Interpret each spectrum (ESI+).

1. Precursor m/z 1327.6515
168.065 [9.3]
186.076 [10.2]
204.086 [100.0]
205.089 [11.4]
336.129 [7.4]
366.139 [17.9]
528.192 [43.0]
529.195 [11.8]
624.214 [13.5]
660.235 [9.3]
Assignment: Tentative composition C62H100N2NaO27+. This ion alone may not settle the call. (p = 0.74). Retention 7.2 min.
Assigned peaks: 186.076 C8H12NO4+; 168.065 C8H10NO3+

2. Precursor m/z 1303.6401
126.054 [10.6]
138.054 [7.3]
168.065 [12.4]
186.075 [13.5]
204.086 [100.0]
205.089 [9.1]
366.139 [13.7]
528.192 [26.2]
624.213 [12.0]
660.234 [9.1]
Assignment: [M+H]+ of C62H98N2O27; a weak lead is Sarasinoside M, CC(=O)NC1C(OC2COC(OC3CCC4(C)C5=CCC6(C)C(=C(CCC4C3(C)C)O5)CCC6C(C)CC(=O)C=C(C)C)C(OC3OC(COC4OC(CO)C(O)C(O)C4OC4OC(CO)C(O)C(O)C4O)C(O)C(O)C3NC(C)=O)C2O)OC(CO)C(O)C1O or something close to it. (p = 0.52). Retention 7.7 min.
Chance of each structure: 0.07 Sarasinoside M, CC(=O)NC1C(OC2COC(OC3CCC4(C)C5=CCC6(C)C(=C(CCC4C3(C)C)O5)CCC6C(C)CC(=O)C=C(C)C)C(OC3OC(COC4OC(CO)C(O)C(O)C4OC4OC(CO)C(O)C(O)C4O)C(O)C(O)C3NC(C)=O)C2O)OC(CO)C(O)C1O as [M+H]+; 0.05 Sarasinoside H1/I1/O/P/Q/R, CC(=O)NC1C(OC2COC(OC3CCC4(C)C(CCC5=C6C(O)CC(C(C)CC(=O)C=C(C)C)C6(C)CCC54O)C3(C)C)C(OC3OC(COC4OC(CO)C(O)C(O)C4OC4OC(CO)C(O)C(O)C4O)C(O)C(O)C3NC(C)=O)C2O)OC(CO)C(O)C1O as [M+H-H2O]+; 0.88 something else
Assigned peaks: 366.139 C14H24NO10+; 204.086 C8H14NO5+; 186.075 C8H12NO4+; 168.065 C8H10NO3+; 138.054 C7H8NO2+

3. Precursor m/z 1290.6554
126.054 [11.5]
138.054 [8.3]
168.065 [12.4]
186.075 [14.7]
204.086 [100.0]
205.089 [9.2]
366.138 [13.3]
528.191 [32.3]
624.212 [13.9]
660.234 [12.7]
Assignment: Likely Sarasinoside A1, CC(=O)NC1C(OC2COC(OC3CCC4(C)C5=C(CCC4C3(C)C)C3CCC(C(C)CC(=O)C=C(C)C)C3(C)CC5)C(OC3OC(COC4OC(CO)C(O)C(O)C4OC4OC(CO)C(O)C(O)C4O)C(O)C(O)C3NC(C)=O)C2O)OC(CO)C(O)C1O or a close isomer (C62H100N2O26, [M+H]+). The selected precursor is its M+1 isotope peak. (p = 0.76). Retention 7.9 min.

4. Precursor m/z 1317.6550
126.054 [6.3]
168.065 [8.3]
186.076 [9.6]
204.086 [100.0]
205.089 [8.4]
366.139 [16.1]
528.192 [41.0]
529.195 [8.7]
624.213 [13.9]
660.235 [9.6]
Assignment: Likely Sarasinoside H2/I2, COC1CC(C(C)CC(=O)C=C(C)C)C2(C)CCC3(O)C(=C12)CCC1C(C)(C)C(OC2OCC(OC4OC(CO)C(O)C(O)C4NC(C)=O)C(O)C2OC2OC(COC4OC(CO)C(O)C(O)C4OC4OC(CO)C(O)C(O)C4O)C(O)C(O)C2NC(C)=O)CCC13C or a close isomer (C63H102N2O28, [M+H-H2O]+). Class: Steroids and steroid derivatives. (p = 0.78). Retention 7.5 min.
Chance of each structure for C63H102N2O28 [M+H-H2O]+: 0.11 Sarasinoside H2/I2, COC1CC(C(C)CC(=O)C=C(C)C)C2(C)CCC3(O)C(=C12)CCC1C(C)(C)C(OC2OCC(OC4OC(CO)C(O)C(O)C4NC(C)=O)C(O)C2OC2OC(COC4OC(CO)C(O)C(O)C4OC4OC(CO)C(O)C(O)C4O)C(O)C(O)C2NC(C)=O)CCC13C; 0.89 something else
Assigned peaks: 366.139 C14H24NO10+; 204.086 C8H14NO5+; 186.076 C8H12NO4+; 168.065 C8H10NO3+

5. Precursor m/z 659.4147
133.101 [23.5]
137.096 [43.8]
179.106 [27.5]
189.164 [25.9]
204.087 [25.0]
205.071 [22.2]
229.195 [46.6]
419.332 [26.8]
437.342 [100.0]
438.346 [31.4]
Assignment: Likely formula C38H58O9 ([M+H]+, ion C38H59O9+). (p = 0.84). Retention 8.1 min.
Assigned peaks: 229.195 C17H25+; 205.071 C8H13O6+; 189.164 C14H21+; 179.106 C11H15O2+; 137.096 C9H13O+; 133.101 C10H13+

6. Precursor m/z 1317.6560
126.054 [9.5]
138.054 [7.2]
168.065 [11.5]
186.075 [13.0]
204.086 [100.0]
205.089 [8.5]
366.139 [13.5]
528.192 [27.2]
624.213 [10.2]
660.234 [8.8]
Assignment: Likely Sarasinoside H2/I2, COC1CC(C(C)CC(=O)C=C(C)C)C2(C)CCC3(O)C(=C12)CCC1C(C)(C)C(OC2OCC(OC4OC(CO)C(O)C(O)C4NC(C)=O)C(O)C2OC2OC(COC4OC(CO)C(O)C(O)C4OC4OC(CO)C(O)C(O)C4O)C(O)C(O)C2NC(C)=O)CCC13C or a close isomer (C63H102N2O28, [M+H-H2O]+). Class: Steroids and steroid derivatives. (p = 0.78). Retention 7.5 min.
Chance of each structure for C63H102N2O28 [M+H-H2O]+: 0.11 Sarasinoside H2/I2, COC1CC(C(C)CC(=O)C=C(C)C)C2(C)CCC3(O)C(=C12)CCC1C(C)(C)C(OC2OCC(OC4OC(CO)C(O)C(O)C4NC(C)=O)C(O)C2OC2OC(COC4OC(CO)C(O)C(O)C4OC4OC(CO)C(O)C(O)C4O)C(O)C(O)C2NC(C)=O)CCC13C; 0.89 something else
Assigned peaks: 366.139 C14H24NO10+; 204.086 C8H14NO5+; 186.075 C8H12NO4+; 168.065 C8H10NO3+; 138.054 C7H8NO2+

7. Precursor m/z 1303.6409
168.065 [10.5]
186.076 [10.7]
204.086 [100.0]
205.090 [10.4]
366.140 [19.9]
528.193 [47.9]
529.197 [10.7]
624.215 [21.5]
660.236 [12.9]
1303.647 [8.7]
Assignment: [M+H]+ of C62H98N2O27; a weak lead is Sarasinoside M, CC(=O)NC1C(OC2COC(OC3CCC4(C)C5=CCC6(C)C(=C(CCC4C3(C)C)O5)CCC6C(C)CC(=O)C=C(C)C)C(OC3OC(COC4OC(CO)C(O)C(O)C4OC4OC(CO)C(O)C(O)C4O)C(O)C(O)C3NC(C)=O)C2O)OC(CO)C(O)C1O or something close to it. (p = 0.52). Retention 7.6 min.
Chance of each structure: 0.07 Sarasinoside M, CC(=O)NC1C(OC2COC(OC3CCC4(C)C5=CCC6(C)C(=C(CCC4C3(C)C)O5)CCC6C(C)CC(=O)C=C(C)C)C(OC3OC(COC4OC(CO)C(O)C(O)C4OC4OC(CO)C(O)C(O)C4O)C(O)C(O)C3NC(C)=O)C2O)OC(CO)C(O)C1O as [M+H]+; 0.05 Sarasinoside H1/I1/O/P/Q/R, CC(=O)NC1C(OC2COC(OC3CCC4(C)C(CCC5=C6C(O)CC(C(C)CC(=O)C=C(C)C)C6(C)CCC54O)C3(C)C)C(OC3OC(COC4OC(CO)C(O)C(O)C4OC4OC(CO)C(O)C(O)C4O)C(O)C(O)C3NC(C)=O)C2O)OC(CO)C(O)C1O as [M+H-H2O]+; 0.88 something else
Assigned peaks: 1303.647 C62H99N2O27+ precursor; 366.140 C14H24NO10+; 204.086 C8H14NO5+; 186.076 C8H12NO4+; 168.065 C8H10NO3+

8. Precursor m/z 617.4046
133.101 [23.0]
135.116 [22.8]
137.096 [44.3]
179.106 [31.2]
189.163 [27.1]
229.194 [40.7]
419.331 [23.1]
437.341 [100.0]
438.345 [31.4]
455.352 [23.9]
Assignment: Tentative composition C36H57O8+. (p = 0.81). Retention 7.7 min.
Assigned peaks: 455.352 C30H47O3+; 437.341 C30H45O2+; 419.331 C30H43O+; 229.194 C17H25+; 189.163 C14H21+; 179.106 C11H15O2+; 137.096 C9H13O+; 135.116 C10H15+; 133.101 C10H13+

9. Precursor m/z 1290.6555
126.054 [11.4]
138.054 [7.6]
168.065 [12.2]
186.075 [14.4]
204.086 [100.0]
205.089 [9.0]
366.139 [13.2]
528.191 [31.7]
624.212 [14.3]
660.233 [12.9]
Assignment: Likely Sarasinoside A1, CC(=O)NC1C(OC2COC(OC3CCC4(C)C5=C(CCC4C3(C)C)C3CCC(C(C)CC(=O)C=C(C)C)C3(C)CC5)C(OC3OC(COC4OC(CO)C(O)C(O)C4OC4OC(CO)C(O)C(O)C4O)C(O)C(O)C3NC(C)=O)C2O)OC(CO)C(O)C1O or a close isomer (C62H100N2O26, [M+H]+). The selected precursor is its M+1 isotope peak. (p = 0.79). Retention 7.9 min.

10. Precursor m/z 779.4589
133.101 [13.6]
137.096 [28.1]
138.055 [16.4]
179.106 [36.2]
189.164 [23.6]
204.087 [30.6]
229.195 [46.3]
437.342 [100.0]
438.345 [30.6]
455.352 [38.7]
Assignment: Tentative composition C42H67O13+. (p = 0.65). Retention 8.0 min.
Assigned peaks: 455.352 C30H47O3+; 437.342 C30H45O2+; 229.195 C17H25+; 189.164 C14H21+; 179.106 C11H15O2+; 137.096 C9H13O+; 133.101 C10H13+

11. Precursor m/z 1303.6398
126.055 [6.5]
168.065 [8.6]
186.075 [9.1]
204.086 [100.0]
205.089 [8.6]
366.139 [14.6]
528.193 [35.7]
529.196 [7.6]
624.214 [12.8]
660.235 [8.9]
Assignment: [M+H]+ of C62H98N2O27; a weak lead is Sarasinoside M, CC(=O)NC1C(OC2COC(OC3CCC4(C)C5=CCC6(C)C(=C(CCC4C3(C)C)O5)CCC6C(C)CC(=O)C=C(C)C)C(OC3OC(COC4OC(CO)C(O)C(O)C4OC4OC(CO)C(O)C(O)C4O)C(O)C(O)C3NC(C)=O)C2O)OC(CO)C(O)C1O or something close to it. (p = 0.52). Retention 7.1 min.
Chance of each structure: 0.07 Sarasinoside M, CC(=O)NC1C(OC2COC(OC3CCC4(C)C5=CCC6(C)C(=C(CCC4C3(C)C)O5)CCC6C(C)CC(=O)C=C(C)C)C(OC3OC(COC4OC(CO)C(O)C(O)C4OC4OC(CO)C(O)C(O)C4O)C(O)C(O)C3NC(C)=O)C2O)OC(CO)C(O)C1O as [M+H]+; 0.05 Sarasinoside H1/I1/O/P/Q/R, CC(=O)NC1C(OC2COC(OC3CCC4(C)C(CCC5=C6C(O)CC(C(C)CC(=O)C=C(C)C)C6(C)CCC54O)C3(C)C)C(OC3OC(COC4OC(CO)C(O)C(O)C4OC4OC(CO)C(O)C(O)C4O)C(O)C(O)C3NC(C)=O)C2O)OC(CO)C(O)C1O as [M+H-H2O]+; 0.88 something else
Assigned peaks: 366.139 C14H24NO10+; 204.086 C8H14NO5+; 186.075 C8H12NO4+; 168.065 C8H10NO3+

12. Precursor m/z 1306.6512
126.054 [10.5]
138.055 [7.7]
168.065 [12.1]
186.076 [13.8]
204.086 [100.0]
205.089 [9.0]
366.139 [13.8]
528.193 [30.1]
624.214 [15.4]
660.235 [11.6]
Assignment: Likely formula C61H96N2O27 ([M+NH4]+, ion C61H100N3O27+). (p = 0.74). Retention 7.6 min.
Assigned peaks: 366.139 C14H24NO10+; 204.086 C8H14NO5+; 186.076 C8H12NO4+; 168.065 C8H10NO3+; 138.055 C7H8NO2+

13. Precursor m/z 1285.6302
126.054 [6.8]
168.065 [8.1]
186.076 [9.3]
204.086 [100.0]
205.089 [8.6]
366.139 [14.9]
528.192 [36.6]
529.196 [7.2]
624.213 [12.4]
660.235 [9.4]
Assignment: [M+H-H2O]+ of C62H98N2O27; a weak lead is Sarasinoside M, CC(=O)NC1C(OC2COC(OC3CCC4(C)C5=CCC6(C)C(=C(CCC4C3(C)C)O5)CCC6C(C)CC(=O)C=C(C)C)C(OC3OC(COC4OC(CO)C(O)C(O)C4OC4OC(CO)C(O)C(O)C4O)C(O)C(O)C3NC(C)=O)C2O)OC(CO)C(O)C1O or something close to it. (p = 0.52). Retention 7.5 min.
Assigned peaks: 366.139 C14H24NO10+; 204.086 C8H14NO5+; 186.076 C8H12NO4+; 168.065 C8H10NO3+

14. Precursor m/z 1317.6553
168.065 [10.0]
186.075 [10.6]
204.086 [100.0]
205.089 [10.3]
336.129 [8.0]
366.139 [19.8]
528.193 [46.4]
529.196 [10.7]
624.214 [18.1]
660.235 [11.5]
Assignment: Likely Sarasinoside H2/I2, COC1CC(C(C)CC(=O)C=C(C)C)C2(C)CCC3(O)C(=C12)CCC1C(C)(C)C(OC2OCC(OC4OC(CO)C(O)C(O)C4NC(C)=O)C(O)C2OC2OC(COC4OC(CO)C(O)C(O)C4OC4OC(CO)C(O)C(O)C4O)C(O)C(O)C2NC(C)=O)CCC13C or a close isomer (C63H102N2O28, [M+H-H2O]+). Class: Steroids and steroid derivatives. (p = 0.78). Retention 7.5 min.
Chance of each structure for C63H102N2O28 [M+H-H2O]+: 0.11 Sarasinoside H2/I2, COC1CC(C(C)CC(=O)C=C(C)C)C2(C)CCC3(O)C(=C12)CCC1C(C)(C)C(OC2OCC(OC4OC(CO)C(O)C(O)C4NC(C)=O)C(O)C2OC2OC(COC4OC(CO)C(O)C(O)C4OC4OC(CO)C(O)C(O)C4O)C(O)C(O)C2NC(C)=O)CCC13C; 0.89 something else
Assigned peaks: 366.139 C14H24NO10+; 336.129 C13H22NO9+; 204.086 C8H14NO5+; 186.075 C8H12NO4+; 168.065 C8H10NO3+

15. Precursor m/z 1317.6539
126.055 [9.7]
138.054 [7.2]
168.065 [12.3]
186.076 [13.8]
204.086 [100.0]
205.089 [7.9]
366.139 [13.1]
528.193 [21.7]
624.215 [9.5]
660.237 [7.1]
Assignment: Likely Sarasinoside H2/I2, COC1CC(C(C)CC(=O)C=C(C)C)C2(C)CCC3(O)C(=C12)CCC1C(C)(C)C(OC2OCC(OC4OC(CO)C(O)C(O)C4NC(C)=O)C(O)C2OC2OC(COC4OC(CO)C(O)C(O)C4OC4OC(CO)C(O)C(O)C4O)C(O)C(O)C2NC(C)=O)CCC13C or a close isomer (C63H102N2O28, [M+H-H2O]+). Class: Steroids and steroid derivatives. (p = 0.78). Retention 7.6 min.
Chance of each structure for C63H102N2O28 [M+H-H2O]+: 0.11 Sarasinoside H2/I2, COC1CC(C(C)CC(=O)C=C(C)C)C2(C)CCC3(O)C(=C12)CCC1C(C)(C)C(OC2OCC(OC4OC(CO)C(O)C(O)C4NC(C)=O)C(O)C2OC2OC(COC4OC(CO)C(O)C(O)C4OC4OC(CO)C(O)C(O)C4O)C(O)C(O)C2NC(C)=O)CCC13C; 0.89 something else
Assigned peaks: 366.139 C14H24NO10+; 204.086 C8H14NO5+; 186.076 C8H12NO4+; 168.065 C8H10NO3+; 138.054 C7H8NO2+

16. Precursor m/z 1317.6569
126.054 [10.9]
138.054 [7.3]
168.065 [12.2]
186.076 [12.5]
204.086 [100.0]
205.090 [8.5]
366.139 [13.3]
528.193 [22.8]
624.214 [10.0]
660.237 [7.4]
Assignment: Likely Sarasinoside H2/I2, COC1CC(C(C)CC(=O)C=C(C)C)C2(C)CCC3(O)C(=C12)CCC1C(C)(C)C(OC2OCC(OC4OC(CO)C(O)C(O)C4NC(C)=O)C(O)C2OC2OC(COC4OC(CO)C(O)C(O)C4OC4OC(CO)C(O)C(O)C4O)C(O)C(O)C2NC(C)=O)CCC13C or a close isomer (C63H102N2O28, [M+H-H2O]+). Class: Steroids and steroid derivatives. (p = 0.78). Retention 8.1 min.
Chance of each structure for C63H102N2O28 [M+H-H2O]+: 0.11 Sarasinoside H2/I2, COC1CC(C(C)CC(=O)C=C(C)C)C2(C)CCC3(O)C(=C12)CCC1C(C)(C)C(OC2OCC(OC4OC(CO)C(O)C(O)C4NC(C)=O)C(O)C2OC2OC(COC4OC(CO)C(O)C(O)C4OC4OC(CO)C(O)C(O)C4O)C(O)C(O)C2NC(C)=O)CCC13C; 0.89 something else
Assigned peaks: 366.139 C14H24NO10+; 204.086 C8H14NO5+; 186.076 C8H12NO4+; 168.065 C8H10NO3+; 138.054 C7H8NO2+

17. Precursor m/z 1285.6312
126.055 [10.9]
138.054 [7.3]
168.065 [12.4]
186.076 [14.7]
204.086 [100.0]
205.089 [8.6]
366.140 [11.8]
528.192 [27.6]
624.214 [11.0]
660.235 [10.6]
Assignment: [M+H-H2O]+ of C62H98N2O27; a weak lead is Sarasinoside M, CC(=O)NC1C(OC2COC(OC3CCC4(C)C5=CCC6(C)C(=C(CCC4C3(C)C)O5)CCC6C(C)CC(=O)C=C(C)C)C(OC3OC(COC4OC(CO)C(O)C(O)C4OC4OC(CO)C(O)C(O)C4O)C(O)C(O)C3NC(C)=O)C2O)OC(CO)C(O)C1O or something close to it. (p = 0.52). Retention 7.7 min.
Assigned peaks: 366.140 C14H24NO10+; 204.086 C8H14NO5+; 186.076 C8H12NO4+; 168.065 C8H10NO3+; 138.054 C7H8NO2+

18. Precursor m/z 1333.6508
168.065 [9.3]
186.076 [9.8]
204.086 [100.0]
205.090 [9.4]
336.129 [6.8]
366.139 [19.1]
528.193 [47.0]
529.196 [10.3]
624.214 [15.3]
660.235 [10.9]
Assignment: Tentative composition C63H101N2O28+. (p = 0.67). Retention 7.2 min.
Assigned peaks: 366.139 C14H24NO10+; 336.129 C13H22NO9+; 204.086 C8H14NO5+; 186.076 C8H12NO4+; 168.065 C8H10NO3+

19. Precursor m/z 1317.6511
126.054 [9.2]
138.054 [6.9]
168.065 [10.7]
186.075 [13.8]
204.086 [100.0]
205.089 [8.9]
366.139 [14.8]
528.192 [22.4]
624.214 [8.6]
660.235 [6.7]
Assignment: Likely Sarasinoside H2/I2, COC1CC(C(C)CC(=O)C=C(C)C)C2(C)CCC3(O)C(=C12)CCC1C(C)(C)C(OC2OCC(OC4OC(CO)C(O)C(O)C4NC(C)=O)C(O)C2OC2OC(COC4OC(CO)C(O)C(O)C4OC4OC(CO)C(O)C(O)C4O)C(O)C(O)C2NC(C)=O)CCC13C or a close isomer (C63H102N2O28, [M+H-H2O]+). Class: Steroids and steroid derivatives. (p = 0.78). Retention 7.2 min.
Chance of each structure for C63H102N2O28 [M+H-H2O]+: 0.11 Sarasinoside H2/I2, COC1CC(C(C)CC(=O)C=C(C)C)C2(C)CCC3(O)C(=C12)CCC1C(C)(C)C(OC2OCC(OC4OC(CO)C(O)C(O)C4NC(C)=O)C(O)C2OC2OC(COC4OC(CO)C(O)C(O)C4OC4OC(CO)C(O)C(O)C4O)C(O)C(O)C2NC(C)=O)CCC13C; 0.89 something else
Assigned peaks: 366.139 C14H24NO10+; 204.086 C8H14NO5+; 186.075 C8H12NO4+; 168.065 C8H10NO3+; 138.054 C7H8NO2+

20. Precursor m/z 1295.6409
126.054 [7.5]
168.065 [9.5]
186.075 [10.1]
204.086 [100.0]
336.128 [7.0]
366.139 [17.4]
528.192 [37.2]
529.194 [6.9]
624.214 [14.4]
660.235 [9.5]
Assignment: [M+Na]+ of C62H100N2O25; a weak lead is Sarasinoside G, CC(=O)NC1C(OC2COC(OC3CCC4(C)C5=CCC6(C)C(C(C)CC(=O)C=C(C)C)CCC6(C)C5CCC4C3(C)C)C(OC3OC(COC4OCC(O)C(O)C4OC4OC(CO)C(O)C(O)C4O)C(O)C(O)C3NC(C)=O)C2O)OC(CO)C(O)C1O or something close to it. This ion alone may not settle the call. (p = 0.54). Retention 7.3 min.
Assigned peaks: 168.065 C8H10NO3+

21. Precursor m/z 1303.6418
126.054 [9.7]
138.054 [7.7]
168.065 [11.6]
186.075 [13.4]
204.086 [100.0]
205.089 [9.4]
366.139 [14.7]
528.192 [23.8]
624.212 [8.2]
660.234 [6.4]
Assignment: [M+H]+ of C62H98N2O27; a weak lead is Sarasinoside M, CC(=O)NC1C(OC2COC(OC3CCC4(C)C5=CCC6(C)C(=C(CCC4C3(C)C)O5)CCC6C(C)CC(=O)C=C(C)C)C(OC3OC(COC4OC(CO)C(O)C(O)C4OC4OC(CO)C(O)C(O)C4O)C(O)C(O)C3NC(C)=O)C2O)OC(CO)C(O)C1O or something close to it. (p = 0.52). Retention 7.5 min.
Chance of each structure: 0.07 Sarasinoside M, CC(=O)NC1C(OC2COC(OC3CCC4(C)C5=CCC6(C)C(=C(CCC4C3(C)C)O5)CCC6C(C)CC(=O)C=C(C)C)C(OC3OC(COC4OC(CO)C(O)C(O)C4OC4OC(CO)C(O)C(O)C4O)C(O)C(O)C3NC(C)=O)C2O)OC(CO)C(O)C1O as [M+H]+; 0.05 Sarasinoside H1/I1/O/P/Q/R, CC(=O)NC1C(OC2COC(OC3CCC4(C)C(CCC5=C6C(O)CC(C(C)CC(=O)C=C(C)C)C6(C)CCC54O)C3(C)C)C(OC3OC(COC4OC(CO)C(O)C(O)C4OC4OC(CO)C(O)C(O)C4O)C(O)C(O)C3NC(C)=O)C2O)OC(CO)C(O)C1O as [M+H-H2O]+; 0.88 something else
Assigned peaks: 366.139 C14H24NO10+; 204.086 C8H14NO5+; 186.075 C8H12NO4+; 168.065 C8H10NO3+; 138.054 C7H8NO2+

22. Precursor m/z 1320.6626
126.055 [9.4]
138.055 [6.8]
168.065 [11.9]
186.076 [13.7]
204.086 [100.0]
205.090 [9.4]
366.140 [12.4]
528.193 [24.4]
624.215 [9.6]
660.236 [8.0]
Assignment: Tentative composition C63H102NO28+. (p = 0.70). Retention 7.6 min.
Assigned peaks: 366.140 C14H24NO10+; 204.086 C8H14NO5+; 186.076 C8H12NO4+; 168.065 C8H10NO3+; 138.055 C7H8NO2+

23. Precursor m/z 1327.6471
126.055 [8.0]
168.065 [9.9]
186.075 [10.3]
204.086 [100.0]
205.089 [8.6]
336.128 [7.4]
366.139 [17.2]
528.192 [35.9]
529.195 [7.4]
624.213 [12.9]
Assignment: Likely formula C62H100N2O27 ([M+Na]+, ion C62H100N2NaO27+). This ion alone may not settle the call. (p = 0.87). Retention 7.3 min.
Assigned peaks: 186.075 C8H12NO4+; 168.065 C8H10NO3+

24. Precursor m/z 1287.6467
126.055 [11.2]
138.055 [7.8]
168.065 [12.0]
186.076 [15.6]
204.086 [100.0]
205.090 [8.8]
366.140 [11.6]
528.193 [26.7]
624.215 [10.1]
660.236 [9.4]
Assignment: [M+H-H2O]+ of C62H98N2O27; a weak lead is Sarasinoside M, CC(=O)NC1C(OC2COC(OC3CCC4(C)C5=CCC6(C)C(=C(CCC4C3(C)C)O5)CCC6C(C)CC(=O)C=C(C)C)C(OC3OC(COC4OC(CO)C(O)C(O)C4OC4OC(CO)C(O)C(O)C4O)C(O)C(O)C3NC(C)=O)C2O)OC(CO)C(O)C1O or something close to it. The selected precursor is its M+2 isotope peak. (p = 0.52). Retention 7.6 min.

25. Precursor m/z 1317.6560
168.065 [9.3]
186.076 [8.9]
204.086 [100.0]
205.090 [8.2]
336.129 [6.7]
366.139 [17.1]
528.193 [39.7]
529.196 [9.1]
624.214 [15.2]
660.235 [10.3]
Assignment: Likely Sarasinoside H2/I2, COC1CC(C(C)CC(=O)C=C(C)C)C2(C)CCC3(O)C(=C12)CCC1C(C)(C)C(OC2OCC(OC4OC(CO)C(O)C(O)C4NC(C)=O)C(O)C2OC2OC(COC4OC(CO)C(O)C(O)C4OC4OC(CO)C(O)C(O)C4O)C(O)C(O)C2NC(C)=O)CCC13C or a close isomer (C63H102N2O28, [M+H-H2O]+). Class: Steroids and steroid derivatives. (p = 0.78). Retention 7.6 min.
Chance of each structure for C63H102N2O28 [M+H-H2O]+: 0.11 Sarasinoside H2/I2, COC1CC(C(C)CC(=O)C=C(C)C)C2(C)CCC3(O)C(=C12)CCC1C(C)(C)C(OC2OCC(OC4OC(CO)C(O)C(O)C4NC(C)=O)C(O)C2OC2OC(COC4OC(CO)C(O)C(O)C4OC4OC(CO)C(O)C(O)C4O)C(O)C(O)C2NC(C)=O)CCC13C; 0.89 something else
Assigned peaks: 366.139 C14H24NO10+; 336.129 C13H22NO9+; 204.086 C8H14NO5+; 186.076 C8H12NO4+; 168.065 C8H10NO3+

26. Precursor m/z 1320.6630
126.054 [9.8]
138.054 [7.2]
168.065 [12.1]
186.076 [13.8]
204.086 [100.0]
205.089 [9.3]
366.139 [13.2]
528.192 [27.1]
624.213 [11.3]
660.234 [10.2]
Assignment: Tentative composition C63H102NO28+. (p = 0.70). Retention 7.5 min.
Assigned peaks: 366.139 C14H24NO10+; 204.086 C8H14NO5+; 186.076 C8H12NO4+; 168.065 C8H10NO3+; 138.054 C7H8NO2+

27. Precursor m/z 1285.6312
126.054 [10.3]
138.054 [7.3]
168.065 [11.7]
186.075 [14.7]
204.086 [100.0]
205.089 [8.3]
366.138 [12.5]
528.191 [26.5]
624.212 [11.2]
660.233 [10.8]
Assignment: [M+H-H2O]+ of C62H98N2O27; a weak lead is Sarasinoside M, CC(=O)NC1C(OC2COC(OC3CCC4(C)C5=CCC6(C)C(=C(CCC4C3(C)C)O5)CCC6C(C)CC(=O)C=C(C)C)C(OC3OC(COC4OC(CO)C(O)C(O)C4OC4OC(CO)C(O)C(O)C4O)C(O)C(O)C3NC(C)=O)C2O)OC(CO)C(O)C1O or something close to it. (p = 0.52). Retention 7.7 min.
Assigned peaks: 366.138 C14H24NO10+; 204.086 C8H14NO5+; 186.075 C8H12NO4+; 168.065 C8H10NO3+; 138.054 C7H8NO2+

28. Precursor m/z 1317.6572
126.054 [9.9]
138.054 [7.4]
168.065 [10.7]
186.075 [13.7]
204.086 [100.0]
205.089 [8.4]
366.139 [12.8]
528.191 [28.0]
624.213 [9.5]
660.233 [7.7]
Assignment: Likely Sarasinoside H2/I2, COC1CC(C(C)CC(=O)C=C(C)C)C2(C)CCC3(O)C(=C12)CCC1C(C)(C)C(OC2OCC(OC4OC(CO)C(O)C(O)C4NC(C)=O)C(O)C2OC2OC(COC4OC(CO)C(O)C(O)C4OC4OC(CO)C(O)C(O)C4O)C(O)C(O)C2NC(C)=O)CCC13C or a close isomer (C63H102N2O28, [M+H-H2O]+). Class: Steroids and steroid derivatives. (p = 0.78). Retention 7.4 min.
Chance of each structure for C63H102N2O28 [M+H-H2O]+: 0.11 Sarasinoside H2/I2, COC1CC(C(C)CC(=O)C=C(C)C)C2(C)CCC3(O)C(=C12)CCC1C(C)(C)C(OC2OCC(OC4OC(CO)C(O)C(O)C4NC(C)=O)C(O)C2OC2OC(COC4OC(CO)C(O)C(O)C4OC4OC(CO)C(O)C(O)C4O)C(O)C(O)C2NC(C)=O)CCC13C; 0.89 something else
Assigned peaks: 366.139 C14H24NO10+; 204.086 C8H14NO5+; 186.075 C8H12NO4+; 168.065 C8H10NO3+; 138.054 C7H8NO2+

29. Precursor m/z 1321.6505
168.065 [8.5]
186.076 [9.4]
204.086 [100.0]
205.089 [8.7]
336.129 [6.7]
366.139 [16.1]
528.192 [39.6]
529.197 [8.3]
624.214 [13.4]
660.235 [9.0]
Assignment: Ion formula C62H99N2O28+; adduct and structure open. Class: Steroids and steroid derivatives. The selected precursor is its M+2 isotope peak. (p = 0.94). Retention 7.2 min.

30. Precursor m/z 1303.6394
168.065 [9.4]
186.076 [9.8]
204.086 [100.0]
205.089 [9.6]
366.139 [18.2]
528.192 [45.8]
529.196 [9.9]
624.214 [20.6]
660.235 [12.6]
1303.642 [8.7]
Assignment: [M+H]+ of C62H98N2O27; a weak lead is Sarasinoside M, CC(=O)NC1C(OC2COC(OC3CCC4(C)C5=CCC6(C)C(=C(CCC4C3(C)C)O5)CCC6C(C)CC(=O)C=C(C)C)C(OC3OC(COC4OC(CO)C(O)C(O)C4OC4OC(CO)C(O)C(O)C4O)C(O)C(O)C3NC(C)=O)C2O)OC(CO)C(O)C1O or something close to it. (p = 0.52). Retention 7.6 min.
Chance of each structure: 0.07 Sarasinoside M, CC(=O)NC1C(OC2COC(OC3CCC4(C)C5=CCC6(C)C(=C(CCC4C3(C)C)O5)CCC6C(C)CC(=O)C=C(C)C)C(OC3OC(COC4OC(CO)C(O)C(O)C4OC4OC(CO)C(O)C(O)C4O)C(O)C(O)C3NC(C)=O)C2O)OC(CO)C(O)C1O as [M+H]+; 0.05 Sarasinoside H1/I1/O/P/Q/R, CC(=O)NC1C(OC2COC(OC3CCC4(C)C(CCC5=C6C(O)CC(C(C)CC(=O)C=C(C)C)C6(C)CCC54O)C3(C)C)C(OC3OC(COC4OC(CO)C(O)C(O)C4OC4OC(CO)C(O)C(O)C4O)C(O)C(O)C3NC(C)=O)C2O)OC(CO)C(O)C1O as [M+H-H2O]+; 0.88 something else
Assigned peaks: 1303.642 C62H99N2O27+ precursor; 366.139 C14H24NO10+; 204.086 C8H14NO5+; 186.076 C8H12NO4+; 168.065 C8H10NO3+

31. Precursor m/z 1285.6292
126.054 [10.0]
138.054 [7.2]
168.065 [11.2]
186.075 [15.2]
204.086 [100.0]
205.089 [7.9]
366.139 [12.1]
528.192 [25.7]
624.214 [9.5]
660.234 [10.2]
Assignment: [M+H-H2O]+ of C62H98N2O27; a weak lead is Sarasinoside M, CC(=O)NC1C(OC2COC(OC3CCC4(C)C5=CCC6(C)C(=C(CCC4C3(C)C)O5)CCC6C(C)CC(=O)C=C(C)C)C(OC3OC(COC4OC(CO)C(O)C(O)C4OC4OC(CO)C(O)C(O)C4O)C(O)C(O)C3NC(C)=O)C2O)OC(CO)C(O)C1O or something close to it. (p = 0.52). Retention 7.5 min.
Assigned peaks: 366.139 C14H24NO10+; 204.086 C8H14NO5+; 186.075 C8H12NO4+; 168.065 C8H10NO3+; 138.054 C7H8NO2+

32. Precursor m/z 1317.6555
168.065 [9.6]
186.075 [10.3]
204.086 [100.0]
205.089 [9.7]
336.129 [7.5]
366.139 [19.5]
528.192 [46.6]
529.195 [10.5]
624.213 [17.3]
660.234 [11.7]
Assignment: Likely Sarasinoside H2/I2, COC1CC(C(C)CC(=O)C=C(C)C)C2(C)CCC3(O)C(=C12)CCC1C(C)(C)C(OC2OCC(OC4OC(CO)C(O)C(O)C4NC(C)=O)C(O)C2OC2OC(COC4OC(CO)C(O)C(O)C4OC4OC(CO)C(O)C(O)C4O)C(O)C(O)C2NC(C)=O)CCC13C or a close isomer (C63H102N2O28, [M+H-H2O]+). (p = 0.78). Retention 7.5 min.
Chance of each structure for C63H102N2O28 [M+H-H2O]+: 0.11 Sarasinoside H2/I2, COC1CC(C(C)CC(=O)C=C(C)C)C2(C)CCC3(O)C(=C12)CCC1C(C)(C)C(OC2OCC(OC4OC(CO)C(O)C(O)C4NC(C)=O)C(O)C2OC2OC(COC4OC(CO)C(O)C(O)C4OC4OC(CO)C(O)C(O)C4O)C(O)C(O)C2NC(C)=O)CCC13C; 0.89 something else
Assigned peaks: 366.139 C14H24NO10+; 336.129 C13H22NO9+; 204.086 C8H14NO5+; 186.075 C8H12NO4+; 168.065 C8H10NO3+

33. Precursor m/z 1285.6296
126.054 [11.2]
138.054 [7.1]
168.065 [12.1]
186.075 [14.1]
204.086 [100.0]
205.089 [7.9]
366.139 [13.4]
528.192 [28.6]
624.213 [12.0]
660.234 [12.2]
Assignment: [M+H-H2O]+ of C62H98N2O27; a weak lead is Sarasinoside M, CC(=O)NC1C(OC2COC(OC3CCC4(C)C5=CCC6(C)C(=C(CCC4C3(C)C)O5)CCC6C(C)CC(=O)C=C(C)C)C(OC3OC(COC4OC(CO)C(O)C(O)C4OC4OC(CO)C(O)C(O)C4O)C(O)C(O)C3NC(C)=O)C2O)OC(CO)C(O)C1O or something close to it. (p = 0.52). Retention 7.3 min.
Assigned peaks: 366.139 C14H24NO10+; 204.086 C8H14NO5+; 186.075 C8H12NO4+; 168.065 C8H10NO3+; 138.054 C7H8NO2+

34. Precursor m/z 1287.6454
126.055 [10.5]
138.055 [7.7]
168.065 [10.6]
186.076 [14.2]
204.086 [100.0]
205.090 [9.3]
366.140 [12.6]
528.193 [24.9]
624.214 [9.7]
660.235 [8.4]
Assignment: [M+H-H2O]+ of C62H98N2O27; a weak lead is Sarasinoside M, CC(=O)NC1C(OC2COC(OC3CCC4(C)C5=CCC6(C)C(=C(CCC4C3(C)C)O5)CCC6C(C)CC(=O)C=C(C)C)C(OC3OC(COC4OC(CO)C(O)C(O)C4OC4OC(CO)C(O)C(O)C4O)C(O)C(O)C3NC(C)=O)C2O)OC(CO)C(O)C1O or something close to it. The selected precursor is its M+2 isotope peak. (p = 0.52). Retention 7.6 min.

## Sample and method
Sample origin: Melophlus (sponge)
Study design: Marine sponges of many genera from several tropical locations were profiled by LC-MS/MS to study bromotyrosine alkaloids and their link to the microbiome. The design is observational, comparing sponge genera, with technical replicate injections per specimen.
Setting: Guam
Extract: dichloromethane-methanol (1:1)
Method: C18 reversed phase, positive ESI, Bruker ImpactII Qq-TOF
Material: frozen sponge tissue
Title: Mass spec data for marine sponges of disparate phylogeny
Tags: Marine sponge, Natural products
MassIVE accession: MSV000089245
